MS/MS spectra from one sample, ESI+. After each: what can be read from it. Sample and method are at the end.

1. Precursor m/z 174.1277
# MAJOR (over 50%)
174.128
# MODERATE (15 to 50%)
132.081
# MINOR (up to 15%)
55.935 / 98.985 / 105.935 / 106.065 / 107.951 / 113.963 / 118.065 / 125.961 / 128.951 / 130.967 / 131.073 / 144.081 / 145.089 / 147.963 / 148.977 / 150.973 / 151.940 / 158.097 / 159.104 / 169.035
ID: [M+H]+ of C12H15N; a weak lead is 2,2,4-Trimethyl-1,2-dihydroquinoline, CC1=CC(C)(C)Nc2ccccc21 or something close to it. (p = 0.65). Eluted at 8.5 min.
Peak assignments: m/z 106.065 C7H8N+ (loss of C5H8); m/z 118.065 C8H8N+ (loss of C4H8); m/z 132.081 C9H10N+ (loss of C3H6); m/z 144.081 C10H10N+ (loss of C2H6); m/z 145.089 C10H11N+•; m/z 158.097 C11H12N+ (loss of CH4); m/z 159.104 C11H13N+•; m/z 174.128 C12H16N+ (precursor)
Structure candidates for C12H15N [M+H]+, most likely first: 2,2,4-Trimethyl-1,2-dihydroquinoline, CC1=CC(C)(C)Nc2ccccc21 (39%); none of these (61%)

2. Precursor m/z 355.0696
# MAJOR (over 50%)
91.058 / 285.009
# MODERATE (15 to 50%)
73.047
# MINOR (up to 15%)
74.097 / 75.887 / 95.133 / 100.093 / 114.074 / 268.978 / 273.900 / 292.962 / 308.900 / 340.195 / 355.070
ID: Reads as siloxane background ion. (p = 0.95). Eluted at 8.7 min.

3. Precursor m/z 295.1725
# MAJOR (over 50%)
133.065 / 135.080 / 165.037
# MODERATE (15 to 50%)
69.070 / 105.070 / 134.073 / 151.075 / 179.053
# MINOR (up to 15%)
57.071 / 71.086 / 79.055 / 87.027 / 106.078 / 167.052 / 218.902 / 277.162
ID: Best ion formula, uncertain: C17H27O2S+. (p = 0.79). Eluted at 8.7 min.
Peak assignments: m/z 57.071 C4H9+; m/z 69.070 C5H9+; m/z 71.086 C5H11+; m/z 79.055 C6H7+; m/z 105.070 C8H9+; m/z 133.065 C9H9O+; m/z 134.073 C9H10O+•; m/z 135.080 C9H11O+; m/z 151.075 C9H11O2+; m/z 165.037 C9H9OS+; m/z 167.052 C9H11OS+; m/z 179.053 C10H11OS+; m/z 277.162 C17H25OS+ (loss of H2O)

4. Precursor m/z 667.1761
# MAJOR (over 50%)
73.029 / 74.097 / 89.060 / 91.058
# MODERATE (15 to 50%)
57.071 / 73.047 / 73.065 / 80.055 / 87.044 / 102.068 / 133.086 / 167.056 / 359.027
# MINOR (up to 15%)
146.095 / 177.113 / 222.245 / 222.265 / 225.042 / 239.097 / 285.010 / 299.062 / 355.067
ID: Low-mass fragments fit 89.060 C4H9O2+, 87.044 C4H7O2+, 74.097 C4H12N+, 73.065 C4H9O+, 73.029 C3H5O2+. Often a marker: 89.060 (polyethylene glycol unit); isomers are possible. Eluted at 8.7 min.

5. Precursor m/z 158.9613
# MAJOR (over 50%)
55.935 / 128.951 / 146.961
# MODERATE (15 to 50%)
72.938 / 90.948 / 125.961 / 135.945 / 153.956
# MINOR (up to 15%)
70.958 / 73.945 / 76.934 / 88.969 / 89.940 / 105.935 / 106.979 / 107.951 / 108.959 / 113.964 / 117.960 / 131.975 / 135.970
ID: Reads as inorganic or metal-containing ion. (p = 0.80). Eluted at 8.6 min.

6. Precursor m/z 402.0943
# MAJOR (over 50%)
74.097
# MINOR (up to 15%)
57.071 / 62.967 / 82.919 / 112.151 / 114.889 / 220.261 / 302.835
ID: Low-mass fragments fit 74.097 C4H12N+, 57.071 C4H9+. Candidate ion formulas, none certain: C19H20N3O3S2+ 0.29. Eluted at 8.6 min.

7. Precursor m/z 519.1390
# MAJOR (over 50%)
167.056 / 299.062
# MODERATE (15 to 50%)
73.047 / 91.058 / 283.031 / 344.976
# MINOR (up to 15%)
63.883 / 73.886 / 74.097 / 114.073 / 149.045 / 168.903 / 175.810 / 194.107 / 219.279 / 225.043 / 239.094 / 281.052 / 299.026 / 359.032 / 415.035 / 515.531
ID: Reads as siloxane background ion. (p = 0.95). Eluted at 8.6 min.

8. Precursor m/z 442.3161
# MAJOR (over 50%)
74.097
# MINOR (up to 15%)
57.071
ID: Best ion formula, uncertain: C24H44NO6+. (p = 0.72). Eluted at 8.7 min.
Peak assignments: m/z 57.071 C4H9+; m/z 74.097 C4H12N+

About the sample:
MS platform: Q Exactive HF
Run type: blank
Title: Iron Oxidizing Bacteria Exo-Metabolomics
Repository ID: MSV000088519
